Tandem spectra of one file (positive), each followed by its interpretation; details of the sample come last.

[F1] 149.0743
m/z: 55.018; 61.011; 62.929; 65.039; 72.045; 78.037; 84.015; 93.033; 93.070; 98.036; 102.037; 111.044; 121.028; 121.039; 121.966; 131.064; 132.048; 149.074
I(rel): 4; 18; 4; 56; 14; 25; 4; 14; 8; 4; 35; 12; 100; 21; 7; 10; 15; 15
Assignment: Ion formula probably C5H13N2OS+. This spectrum alone may not be enough to confirm it. Estimated probability 0.81. Observed at 2.0 min.
Annotated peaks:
  55.018: C3H3O+ loss of C2H10N2S
  61.011: C2H5S+ loss of C3H8N2O
  65.039: C5H5+ loss of H8N2OS
  72.045: C3H6NO+ loss of C2H7NS
  78.037: C2H8NS+ loss of C3H5NO
  102.037: C4H8NS+ loss of CH5NO
  131.064: C5H11N2S+ loss of H2O
  132.048: C5H10NOS+ loss of NH3
  149.074: precursor
Candidates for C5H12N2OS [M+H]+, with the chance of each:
  3-amino-N-(2-sulfanylethyl)propanamide, NCCC(=O)NCCS 49%
  something else 51%

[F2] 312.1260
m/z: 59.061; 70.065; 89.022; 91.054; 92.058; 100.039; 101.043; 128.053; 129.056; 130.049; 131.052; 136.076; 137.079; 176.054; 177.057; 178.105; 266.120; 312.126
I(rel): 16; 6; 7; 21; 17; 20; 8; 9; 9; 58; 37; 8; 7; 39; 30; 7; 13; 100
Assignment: Ion formula probably C15H22NO4S+. This ion alone may not settle the call. Estimated probability 0.58. Observed at 2.4 min.
Annotated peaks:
  70.065: C4H8N+
  91.054: C7H7+
  100.039: C4H6NO2+
  128.053: C6H10NS+
  129.056: C9H7N+•
  131.052: C6H11OS+
  136.076: C8H10NO+
  176.054: C10H10NS+
  177.057: C13H7N+•
  266.120: C14H20NO2S+ loss of CH2O2
  312.126: precursor

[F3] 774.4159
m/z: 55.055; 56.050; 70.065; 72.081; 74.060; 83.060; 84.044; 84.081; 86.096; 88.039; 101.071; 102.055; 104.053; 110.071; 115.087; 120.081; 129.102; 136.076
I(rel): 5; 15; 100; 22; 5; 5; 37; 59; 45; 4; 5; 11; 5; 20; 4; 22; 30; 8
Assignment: Small ions: 136.076 C8H10NO+, 129.102 C6H13N2O+, 120.081 C8H10N+, 110.071 C5H8N3+, 102.055 C4H8NO2+, 86.096 C5H12N+, 84.081 C5H10N+, 84.044 C4H6NO+, 72.081 C4H10N+, 70.065 C4H8N+, 56.050 C3H6N+, 55.055 C4H7+. Possible markers: 120.081 (phenylalanine immonium), 110.071 (histidine immonium), 86.096 (leucine or isoleucine immonium). Observed at 2.4 min.

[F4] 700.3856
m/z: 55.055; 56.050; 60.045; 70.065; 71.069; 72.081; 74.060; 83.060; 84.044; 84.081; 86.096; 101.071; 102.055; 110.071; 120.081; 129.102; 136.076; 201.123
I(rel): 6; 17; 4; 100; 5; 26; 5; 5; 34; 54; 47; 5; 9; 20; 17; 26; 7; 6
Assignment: Small ions: 136.076 C8H10NO+, 129.102 C6H13N2O+, 120.081 C8H10N+, 110.071 C5H8N3+, 102.055 C4H8NO2+, 86.096 C5H12N+, 84.081 C5H10N+, 84.044 C4H6NO+, 72.081 C4H10N+, 70.065 C4H8N+, 56.050 C3H6N+, 55.055 C4H7+. Possible markers: 120.081 (phenylalanine immonium), 110.071 (histidine immonium), 86.096 (leucine or isoleucine immonium). Observed at 2.4 min.

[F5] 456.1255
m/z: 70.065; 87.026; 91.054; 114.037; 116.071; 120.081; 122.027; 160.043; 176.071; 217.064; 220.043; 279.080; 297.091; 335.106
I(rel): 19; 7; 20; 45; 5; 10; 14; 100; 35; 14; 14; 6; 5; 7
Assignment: [M+H]+ of C19H25N3O6S2; a weak lead is benzylpenicilloyl-cysteine, CC1(C)SC(C(NC(=O)Cc2ccccc2)C(=O)NC(CS)C(=O)O)NC1C(=O)O or something close to it. Class: Carboxylic acids and derivatives. Estimated probability 0.60. Observed at 2.4 min.
Annotated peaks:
  70.065: C4H8N+
  87.026: C4H7S+
  91.054: C7H7+
  114.037: C5H8NS+
  116.071: C5H10NO2+
  120.081: C8H10N+
  122.027: C3H8NO2S+
  160.043: C6H10NO2S+
  176.071: C10H10NO2+
  220.043: C11H10NO2S+
  279.080: C13H15N2O3S+
  297.091: C13H17N2O4S+
  335.106: C16H19N2O4S+
Candidates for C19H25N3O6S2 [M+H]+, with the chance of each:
  benzylpenicilloyl-cysteine, CC1(C)SC(C(NC(=O)Cc2ccccc2)C(=O)NC(CS)C(=O)O)NC1C(=O)O 60%
  something else 40%

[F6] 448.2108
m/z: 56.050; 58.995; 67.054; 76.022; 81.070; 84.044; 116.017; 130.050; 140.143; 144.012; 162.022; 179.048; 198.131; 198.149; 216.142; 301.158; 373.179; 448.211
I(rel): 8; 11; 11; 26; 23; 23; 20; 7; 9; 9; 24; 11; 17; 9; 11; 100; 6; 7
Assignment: Ion C19H34N3O7S+, likely [M+H]+ of C19H33N3O7S; structure open. Class: Carboxylic acids and derivatives. This scan alone may not settle the call. Estimated probability 0.88. Observed at 2.4 min.
Annotated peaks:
  56.050: C3H6N+
  58.995: C2H3S+
  67.054: C5H7+
  76.022: C2H6NS+
  81.070: C6H9+
  84.044: C4H6NO+
  116.017: C4H6NOS+
  130.050: C5H8NO3+
  140.143: C9H18N+
  144.012: C5H6NO2S+
  162.022: C5H8NO3S+
  198.131: C11H20NS+
  198.149: C11H20NO2+
  216.142: C11H22NOS+
  301.158: C14H25N2O3S+
  373.179: C17H29N2O5S+ loss of C2H5NO2
  448.211: precursor
Candidates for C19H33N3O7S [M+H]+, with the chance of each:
  CCCCCCC(CC=O)SCC(NC(=O)CCC(N)C(=O)O)C(=O)NCC(=O)O 34%
  CCCCCCCC(C=O)SCC(NC(=O)CCC(N)C(=O)O)C(=O)NCC(=O)O (in silico) 3%
  something else 63%

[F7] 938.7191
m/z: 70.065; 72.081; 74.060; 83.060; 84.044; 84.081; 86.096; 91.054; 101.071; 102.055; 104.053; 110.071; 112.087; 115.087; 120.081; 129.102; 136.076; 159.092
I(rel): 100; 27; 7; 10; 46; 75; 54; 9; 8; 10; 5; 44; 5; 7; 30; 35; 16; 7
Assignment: Small ions: 159.092 C10H11N2+, 136.076 C8H10NO+, 129.102 C6H13N2O+, 120.081 C8H10N+, 115.087 C5H11N2O+, 112.087 C5H10N3+, 110.071 C5H8N3+, 102.055 C4H8NO2+, 101.071 C4H9N2O+, 91.054 C7H7+, 86.096 C5H12N+, 84.081 C5H10N+, 84.044 C4H6NO+, 83.060 C4H7N2+, 74.060 C3H8NO+, 72.081 C4H10N+, 70.065 C4H8N+. Possible markers: 136.076 (tyrosine immonium), 120.081 (phenylalanine immonium), 110.071 (histidine immonium). Observed at 2.4 min.

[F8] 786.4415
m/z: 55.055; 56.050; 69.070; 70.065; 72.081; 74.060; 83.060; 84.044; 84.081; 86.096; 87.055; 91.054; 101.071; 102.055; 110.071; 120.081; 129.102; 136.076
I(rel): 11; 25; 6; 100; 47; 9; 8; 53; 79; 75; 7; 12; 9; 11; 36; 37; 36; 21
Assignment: Small ions: 136.076 C8H10NO+, 129.102 C6H13N2O+, 120.081 C8H10N+, 110.071 C5H8N3+, 102.055 C4H8NO2+, 101.071 C4H9N2O+, 91.054 C7H7+, 87.055 C3H7N2O+, 86.096 C5H12N+, 84.081 C5H10N+, 84.044 C4H6NO+, 83.060 C4H7N2+, 74.060 C3H8NO+, 72.081 C4H10N+, 70.065 C4H8N+, 69.070 C5H9+, 56.050 C3H6N+, 55.055 C4H7+. Possible markers: 136.076 (tyrosine immonium), 120.081 (phenylalanine immonium), 110.071 (histidine immonium). Observed at 2.5 min.

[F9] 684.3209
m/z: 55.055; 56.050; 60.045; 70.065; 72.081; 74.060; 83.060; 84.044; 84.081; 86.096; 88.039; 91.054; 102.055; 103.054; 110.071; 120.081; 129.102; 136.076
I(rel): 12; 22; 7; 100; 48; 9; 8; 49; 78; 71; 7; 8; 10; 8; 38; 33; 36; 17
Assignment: Small ions: 136.076 C8H10NO+, 129.102 C6H13N2O+, 120.081 C8H10N+, 110.071 C5H8N3+, 103.054 C8H7+, 102.055 C4H8NO2+, 91.054 C7H7+, 88.039 C3H6NO2+, 86.096 C5H12N+, 84.081 C5H10N+, 84.044 C4H6NO+, 83.060 C4H7N2+, 74.060 C3H8NO+, 72.081 C4H10N+, 70.065 C4H8N+, 60.045 C2H6NO+, 56.050 C3H6N+, 55.055 C4H7+. Possible markers: 136.076 (tyrosine immonium), 120.081 (phenylalanine immonium), 110.071 (histidine immonium). Observed at 2.5 min.

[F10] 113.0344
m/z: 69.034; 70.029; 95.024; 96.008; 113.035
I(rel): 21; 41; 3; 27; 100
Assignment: [M+H]+ of C4H4N2O2; best candidate, uncertain: Uracil, O=c1cc[nH]c(=O)[nH]1. Class: Diazines. Estimated probability 0.58. Observed at 2.5 min.
Annotated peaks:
  70.029: C3H4NO+ loss of HNCO
  95.024: C4H3N2O+ loss of H2O
  96.008: C4H2NO2+ loss of NH3
  113.035: precursor
Candidates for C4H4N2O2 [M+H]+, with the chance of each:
  Uracil, O=c1cc[nH]c(=O)[nH]1 58%
  something else 42%

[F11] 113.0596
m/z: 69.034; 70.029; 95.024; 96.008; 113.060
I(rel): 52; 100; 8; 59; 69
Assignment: Ion formula C6H9O2+; adduct and structure open. Observed at 2.5 min.

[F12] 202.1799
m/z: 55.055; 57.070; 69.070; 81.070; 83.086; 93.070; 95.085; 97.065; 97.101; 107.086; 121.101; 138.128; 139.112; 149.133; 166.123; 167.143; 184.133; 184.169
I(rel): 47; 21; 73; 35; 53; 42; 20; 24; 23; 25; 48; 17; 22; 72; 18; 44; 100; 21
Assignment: Ion C11H24NO2+, likely [M+H]+ of C11H23NO2; structure open. Estimated probability 0.78. Observed at 2.5 min.
Annotated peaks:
  55.055: C4H7+
  57.070: C4H9+
  69.070: C5H9+
  81.070: C6H9+
  83.086: C6H11+
  93.070: C7H9+
  95.085: C7H11+
  97.065: C6H9O+
  97.101: C7H13+
  107.086: C8H11+ loss of C3H13NO2
  121.101: C9H13+ loss of C2H11NO2
  138.128: C9H16N+ loss of C2H8O2
  139.112: C9H15O+ loss of C2H9NO
  149.133: C11H17+ loss of 2 H2O + NH3
  167.143: C11H19O+ loss of H2O + NH3
  184.169: C11H22NO+ loss of H2O
Candidates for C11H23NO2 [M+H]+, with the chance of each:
  11-hydroxyundecanamide, NC(=O)CCCCCCCCCCO 12%
  3-hydroxyundecanamide, CCCCCCCCC(O)CC(N)=O 11%
  11-aminoundecanoicacid, NCCCCCCCCCCC(=O)O 5%
  something else 72%

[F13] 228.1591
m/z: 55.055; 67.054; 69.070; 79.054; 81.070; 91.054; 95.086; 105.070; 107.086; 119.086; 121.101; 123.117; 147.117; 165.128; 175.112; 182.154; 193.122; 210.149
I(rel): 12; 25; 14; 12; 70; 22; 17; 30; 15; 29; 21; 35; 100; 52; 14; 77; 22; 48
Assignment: A weak lead: FA 12:2;O2 amide, C12H21NO3, [M+H]+. Estimated probability 0.51. Observed at 2.5 min.
Annotated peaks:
  55.055: C4H7+
  67.054: C5H7+
  69.070: C5H9+
  79.054: C6H7+
  81.070: C6H9+
  91.054: C7H7+
  95.086: C7H11+
  105.070: C8H9+
  107.086: C8H11+
  119.086: C9H11+
  121.101: C9H13+
  123.117: C9H15+
  147.117: C11H15+ loss of CH7NO3
  165.128: C11H17O+ loss of CH5NO2
  175.112: C12H15O+ loss of 2 H2O + NH3
  182.154: C11H20NO+ loss of CH2O2
  193.122: C12H17O2+ loss of H2O + NH3
  210.149: C12H20NO2+ loss of H2O

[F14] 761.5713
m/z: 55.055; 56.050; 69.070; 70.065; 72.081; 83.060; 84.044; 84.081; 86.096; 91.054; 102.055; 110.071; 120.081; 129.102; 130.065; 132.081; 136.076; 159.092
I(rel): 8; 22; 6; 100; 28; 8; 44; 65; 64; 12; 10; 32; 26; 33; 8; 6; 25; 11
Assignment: Small ions: 159.092 C10H11N2+, 136.076 C8H10NO+, 132.081 C9H10N+, 130.065 C9H8N+, 129.102 C6H13N2O+, 120.081 C8H10N+, 110.071 C5H8N3+, 102.055 C4H8NO2+, 91.054 C7H7+, 86.096 C5H12N+, 84.081 C5H10N+, 84.044 C4H6NO+, 83.060 C4H7N2+, 72.081 C4H10N+, 70.065 C4H8N+, 69.070 C5H9+, 56.050 C3H6N+, 55.055 C4H7+. Possible markers: 136.076 (tyrosine immonium), 120.081 (phenylalanine immonium), 110.071 (histidine immonium). Observed at 2.5 min.

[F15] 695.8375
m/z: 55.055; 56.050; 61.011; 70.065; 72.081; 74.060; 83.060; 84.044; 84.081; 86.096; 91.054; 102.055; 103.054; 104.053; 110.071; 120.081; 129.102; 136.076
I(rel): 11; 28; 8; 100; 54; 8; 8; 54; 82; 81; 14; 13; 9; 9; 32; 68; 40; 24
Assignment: Small ions: 136.076 C8H10NO+, 129.102 C6H13N2O+, 120.081 C8H10N+, 110.071 C5H8N3+, 103.054 C8H7+, 102.055 C4H8NO2+, 91.054 C7H7+, 86.096 C5H12N+, 84.081 C5H10N+, 84.044 C4H6NO+, 83.060 C4H7N2+, 74.060 C3H8NO+, 72.081 C4H10N+, 70.065 C4H8N+, 56.050 C3H6N+, 55.055 C4H7+. Possible markers: 136.076 (tyrosine immonium), 120.081 (phenylalanine immonium), 110.071 (histidine immonium). Observed at 2.5 min.

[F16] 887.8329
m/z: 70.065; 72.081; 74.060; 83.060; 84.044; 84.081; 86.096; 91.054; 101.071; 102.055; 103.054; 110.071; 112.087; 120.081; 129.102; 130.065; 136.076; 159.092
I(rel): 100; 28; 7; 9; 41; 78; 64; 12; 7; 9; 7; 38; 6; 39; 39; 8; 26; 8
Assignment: Small ions: 159.092 C10H11N2+, 136.076 C8H10NO+, 130.065 C9H8N+, 129.102 C6H13N2O+, 120.081 C8H10N+, 112.087 C5H10N3+, 110.071 C5H8N3+, 103.054 C8H7+, 102.055 C4H8NO2+, 101.071 C4H9N2O+, 91.054 C7H7+, 86.096 C5H12N+, 84.081 C5H10N+, 84.044 C4H6NO+, 83.060 C4H7N2+, 74.060 C3H8NO+, 72.081 C4H10N+, 70.065 C4H8N+. Possible markers: 136.076 (tyrosine immonium), 120.081 (phenylalanine immonium), 110.071 (histidine immonium). Observed at 2.5 min.

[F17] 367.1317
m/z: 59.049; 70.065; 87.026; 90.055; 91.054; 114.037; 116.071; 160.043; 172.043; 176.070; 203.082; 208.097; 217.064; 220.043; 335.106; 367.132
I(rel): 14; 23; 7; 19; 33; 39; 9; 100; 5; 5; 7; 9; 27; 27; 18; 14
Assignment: [M+H]+ of C17H22N2O5S; best candidate, uncertain: COC(=O)C(NC(=O)Cc1ccccc1)C1NC(C(=O)O)C(C)(C)S1. Class: Carboxylic acids and derivatives. Estimated probability 0.70. Observed at 2.5 min.
Annotated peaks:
  59.049: C3H7O+
  70.065: C4H8N+
  87.026: C4H7S+
  90.055: C3H8NO2+
  91.054: C7H7+
  114.037: C5H8NS+
  116.071: C5H10NO2+
  160.043: C6H10NO2S+
  172.043: C7H10NO2S+
  176.070: C10H10NO2+
  203.082: C11H11N2O2+
  208.097: C11H14NO3+
  220.043: C11H10NO2S+
  335.106: C16H19N2O4S+ loss of CH4O
  367.132: precursor
Candidates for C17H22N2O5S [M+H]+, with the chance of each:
  COC(=O)C(NC(=O)Cc1ccccc1)C1NC(C(=O)O)C(C)(C)S1 70%
  something else 30%

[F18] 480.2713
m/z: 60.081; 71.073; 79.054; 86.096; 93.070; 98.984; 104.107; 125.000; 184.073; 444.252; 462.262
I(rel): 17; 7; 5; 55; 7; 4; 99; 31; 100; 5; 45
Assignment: A weak lead: LPC 14:2;O, C22H42NO8P, [M+H]+. Estimated probability 0.91. Observed at 2.6 min.
Annotated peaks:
  60.081: C3H10N+
  79.054: C6H7+
  86.096: C5H12N+
  93.070: C7H9+
  98.984: H4O4P+
  104.107: C5H14NO+
  125.000: C2H6O4P+
  184.073: C5H15NO4P+
  444.252: C22H39NO6P+ loss of 2 H2O
  462.262: C22H41NO7P+ loss of H2O

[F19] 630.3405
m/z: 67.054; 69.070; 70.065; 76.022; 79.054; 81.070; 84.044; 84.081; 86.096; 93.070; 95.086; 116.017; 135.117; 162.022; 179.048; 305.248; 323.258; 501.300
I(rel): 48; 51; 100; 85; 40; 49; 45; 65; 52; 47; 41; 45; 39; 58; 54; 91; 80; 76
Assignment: Losses from the precursor: C5H7NO3 to 501.300. Small ions: 135.117 C10H15+, 95.086 C7H11+, 93.070 C7H9+, 86.096 C5H12N+, 84.081 C5H10N+, 84.044 C4H6NO+, 81.070 C6H9+, 79.054 C6H7+, 70.065 C4H8N+, 69.070 C5H9+, 67.054 C5H7+. Possible markers: 86.096 (leucine or isoleucine immonium), 84.081 (lysine or pipecolate immonium), 84.044 (glutamate or glutamine fragment). Observed at 2.7 min.

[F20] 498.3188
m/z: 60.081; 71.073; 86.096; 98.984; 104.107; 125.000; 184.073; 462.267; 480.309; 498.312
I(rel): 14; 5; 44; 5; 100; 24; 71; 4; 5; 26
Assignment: A weak lead: LPC 15:0;O, C23H48NO8P, [M+H]+. Estimated probability 0.85. Observed at 2.7 min.
Annotated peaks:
  60.081: C3H10N+
  86.096: C5H12N+
  98.984: H4O4P+
  104.107: C5H14NO+
  125.000: C2H6O4P+
  184.073: C5H15NO4P+
  480.309: C23H47NO7P+ loss of H2O

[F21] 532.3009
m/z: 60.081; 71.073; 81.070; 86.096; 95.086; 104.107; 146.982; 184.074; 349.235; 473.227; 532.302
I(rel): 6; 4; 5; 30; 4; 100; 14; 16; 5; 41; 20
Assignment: Ion C24H48NNaO8P+, likely [M+Na]+ of C24H48NO8P; structure open. Class: Glycerophospholipids. Estimated probability 0.92. Observed at 2.7 min.
Annotated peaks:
  60.081: C3H10N+
  81.070: C6H9+
  86.096: C5H12N+
  95.086: C7H11+
  104.107: C5H14NO+
  146.982: C2H5NaO4P+
  349.235: C19H34NaO4+
  473.227: C21H39NaO8P+ loss of C3H9N
  532.302: precursor

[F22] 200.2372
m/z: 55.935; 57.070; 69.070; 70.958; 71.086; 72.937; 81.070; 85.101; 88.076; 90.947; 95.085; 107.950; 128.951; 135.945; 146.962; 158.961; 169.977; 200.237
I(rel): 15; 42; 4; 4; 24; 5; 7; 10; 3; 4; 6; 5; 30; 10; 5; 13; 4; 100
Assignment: Ion C13H30N+, likely [M+NH4]+ of C13H26; structure open. Observed at 2.7 min.

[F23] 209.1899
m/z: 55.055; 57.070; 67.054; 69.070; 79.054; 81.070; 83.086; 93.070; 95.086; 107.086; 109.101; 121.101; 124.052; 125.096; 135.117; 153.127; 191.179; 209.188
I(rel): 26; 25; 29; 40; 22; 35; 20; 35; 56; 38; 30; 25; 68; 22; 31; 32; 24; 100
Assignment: Ion formula C14H25O+; adduct and structure open. Class: Fatty Acyls. Estimated probability 1.00. Observed at 2.9 min.
Annotated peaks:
  55.055: C4H7+
  57.070: C4H9+
  67.054: C5H7+
  69.070: C5H9+
  79.054: C6H7+
  81.070: C6H9+
  83.086: C6H11+
  93.070: C7H9+
  95.086: C7H11+
  107.086: C8H11+
  109.101: C8H13+
  121.101: C9H13+ loss of C5H12O
  125.096: C8H13O+ loss of C6H12
  135.117: C10H15+ loss of C4H10O
  153.127: C10H17O+ loss of C4H8
  191.179: C14H23+ loss of H2O
  209.188: precursor

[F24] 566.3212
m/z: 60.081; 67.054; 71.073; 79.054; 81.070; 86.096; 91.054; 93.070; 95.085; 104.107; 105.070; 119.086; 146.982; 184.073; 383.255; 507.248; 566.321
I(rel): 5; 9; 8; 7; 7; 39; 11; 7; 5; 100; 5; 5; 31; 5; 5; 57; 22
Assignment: A weak lead: LPC 20:4, C28H50NO7P, [M+Na]+. Estimated probability 0.55. Observed at 2.9 min.
Annotated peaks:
  60.081: C3H10N+
  67.054: C5H7+
  79.054: C6H7+
  81.070: C6H9+
  86.096: C5H12N+
  91.054: C7H7+
  93.070: C7H9+
  95.085: C7H11+
  104.107: C5H14NO+
  105.070: C8H9+
  119.086: C9H11+
  146.982: C2H5NaO4P+
  507.248: C25H41NaO7P+ loss of C3H9N
  566.321: precursor

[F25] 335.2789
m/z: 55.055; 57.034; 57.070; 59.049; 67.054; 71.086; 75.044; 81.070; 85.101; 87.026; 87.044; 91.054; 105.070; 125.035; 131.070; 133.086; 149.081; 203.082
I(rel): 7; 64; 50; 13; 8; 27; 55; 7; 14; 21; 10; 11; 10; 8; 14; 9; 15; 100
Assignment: Ion formula probably C18H39O5+. Class: Glycerolipids. Estimated probability 0.76. Observed at 2.9 min.
Annotated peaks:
  55.055: C4H7+
  57.034: C3H5O+
  57.070: C4H9+
  59.049: C3H7O+
  67.054: C5H7+
  71.086: C5H11+
  75.044: C3H7O2+
  81.070: C6H9+
  85.101: C6H13+
  87.044: C4H7O2+
  91.054: C7H7+
  105.070: C8H9+
  131.070: C6H11O3+
  149.081: C6H13O4+

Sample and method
Organism or sample type: Mus musculus
MS platform: Q Exactive
Preparation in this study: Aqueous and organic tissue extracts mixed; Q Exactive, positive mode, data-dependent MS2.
Method: Q Exactive, positive mode, ddMS2
Material: oesophagus tissue
Extract: aqueous and organic extracts mixed
Study: Mice GIMap Oesophagus Positive
